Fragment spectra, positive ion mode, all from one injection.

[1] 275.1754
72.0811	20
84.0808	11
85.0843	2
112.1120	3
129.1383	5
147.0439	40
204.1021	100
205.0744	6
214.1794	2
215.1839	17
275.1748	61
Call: Tentative composition C16H23N2O2+. Retention 183 s.
Fragment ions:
- 72.0811 C4H10N+
- 84.0808 C5H10N+
- 129.1383 C7H17N2+
- 147.0439 C9H7O2+
- 204.1021 C12H14NO2+ (C4H9N lost)
- 275.1748 C16H23N2O2+ (precursor)

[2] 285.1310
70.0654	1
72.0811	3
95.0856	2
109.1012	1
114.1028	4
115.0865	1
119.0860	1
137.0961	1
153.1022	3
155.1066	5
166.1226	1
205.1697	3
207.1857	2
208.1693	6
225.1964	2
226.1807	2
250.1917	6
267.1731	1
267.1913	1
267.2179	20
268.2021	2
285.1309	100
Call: Tentative composition C12H22NaO6+. This ion alone may not settle the call. Retention 189 s.

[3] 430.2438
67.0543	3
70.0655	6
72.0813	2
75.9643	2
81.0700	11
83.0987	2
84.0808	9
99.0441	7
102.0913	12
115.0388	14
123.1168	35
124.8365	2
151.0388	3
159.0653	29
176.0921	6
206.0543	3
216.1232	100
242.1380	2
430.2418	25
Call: Likely COC(=O)CCC(=O)OCCN1C(C)(C)CC(OC(=O)CCC(=O)OC)CC1(C)C (C21H35NO8, [M+H]+). Retention 190 s.
Fragment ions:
- 70.0655 C4H8N+
- 81.0700 C6H9+
- 84.0808 C5H10N+ tetrahydropyridinium (piperidine type)
- 99.0441 C5H7O2+
- 102.0913 C5H12NO+
- 115.0388 C5H7O3+ from *C(=O)CCC(=O)OC
- 123.1168 C9H15+
- 159.0653 C7H11O4+ from *CCOC(=O)CCC(=O)OC
- 176.0921 C7H14NO4+
- 216.1232 C10H18NO4+
- 430.2418 C21H36NO8+ (precursor)
Ranked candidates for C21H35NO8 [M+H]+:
- COC(=O)CCC(=O)OCCN1C(C)(C)CC(OC(=O)CCC(=O)OC)CC1(C)C (77%)
- other (23%)

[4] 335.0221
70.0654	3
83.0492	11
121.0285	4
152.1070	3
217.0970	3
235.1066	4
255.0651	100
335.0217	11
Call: Tentative composition C15H11O7S+. Retention 191 s.
Fragment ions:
- 121.0285 C7H5O2+
- 255.0651 C15H11O4+ (SO3 lost)
- 335.0217 C15H11O7S+ (precursor)

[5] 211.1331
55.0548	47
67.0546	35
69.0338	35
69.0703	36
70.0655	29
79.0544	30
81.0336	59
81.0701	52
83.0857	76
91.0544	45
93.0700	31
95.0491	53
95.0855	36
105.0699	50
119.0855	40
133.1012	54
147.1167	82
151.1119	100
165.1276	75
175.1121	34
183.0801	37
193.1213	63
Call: Neutral losses: H2O to 193.1213, CH2O2 to 165.1276, C2H4O2 to 151.1119, CH2O2 + H2O to 147.1167. Small ions: 165.1276 C11H17O+, 151.1119 C10H15O+, 147.1167 C11H15+, 119.0855 C9H11+, 105.0699 C8H9+, 95.0855 C7H11+, 95.0491 C6H7O+, 93.0700 C7H9+, 91.0544 C7H7+, 83.0857 C6H11+, 81.0701 C6H9+, 81.0336 C5H5O+, 79.0544 C6H7+, 69.0703 C5H9+, 69.0338 C4H5O+, 67.0546 C5H7+. Possible markers: 91.0544 (benzyl or tropylium). Retention 192 s.

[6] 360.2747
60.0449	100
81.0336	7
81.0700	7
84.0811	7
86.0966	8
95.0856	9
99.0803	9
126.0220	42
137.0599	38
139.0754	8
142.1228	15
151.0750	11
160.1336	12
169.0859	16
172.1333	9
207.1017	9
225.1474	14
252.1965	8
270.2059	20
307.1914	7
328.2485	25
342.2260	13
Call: Tentative composition C19H38NO5+. Retention 193 s.
Fragment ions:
- 60.0449 C2H6NO+
- 81.0336 C5H5O+
- 81.0700 C6H9+
- 84.0811 C5H10N+
- 86.0966 C5H12N+
- 95.0856 C7H11+
- 99.0803 C6H11O+
- 137.0599 C8H9O2+
- 139.0754 C8H11O2+
- 142.1228 C8H16NO+
- 151.0750 C9H11O2+
- 160.1336 C8H18NO2+
- 169.0859 C9H13O3+
- 172.1333 C9H18NO2+
- 270.2059 C15H28NO3+ (C4H10O2 lost)
- 328.2485 C18H34NO4+ (CH4O lost)

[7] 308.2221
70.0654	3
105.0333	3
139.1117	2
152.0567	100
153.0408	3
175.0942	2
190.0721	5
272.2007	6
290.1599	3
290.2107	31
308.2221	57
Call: Tentative composition C18H30NO3+. Retention 194 s.

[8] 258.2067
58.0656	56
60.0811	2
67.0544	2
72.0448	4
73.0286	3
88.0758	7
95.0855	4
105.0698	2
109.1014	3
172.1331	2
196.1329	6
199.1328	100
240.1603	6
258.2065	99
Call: Ion C14H28NO3+, likely [M+H]+ of C14H27NO3; structure open. Retention 196 s.
Fragment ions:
- 58.0656 C3H8N+
- 88.0758 C4H10NO+
- 95.0855 C7H11+
- 196.1329 C11H18NO2+ (C3H10O lost)
- 199.1328 C11H19O3+ (C3H9N lost)
- 258.2065 C14H28NO3+ (precursor)

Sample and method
Source given for the study: environmental samples
Acquired on: Q Exactive
Sample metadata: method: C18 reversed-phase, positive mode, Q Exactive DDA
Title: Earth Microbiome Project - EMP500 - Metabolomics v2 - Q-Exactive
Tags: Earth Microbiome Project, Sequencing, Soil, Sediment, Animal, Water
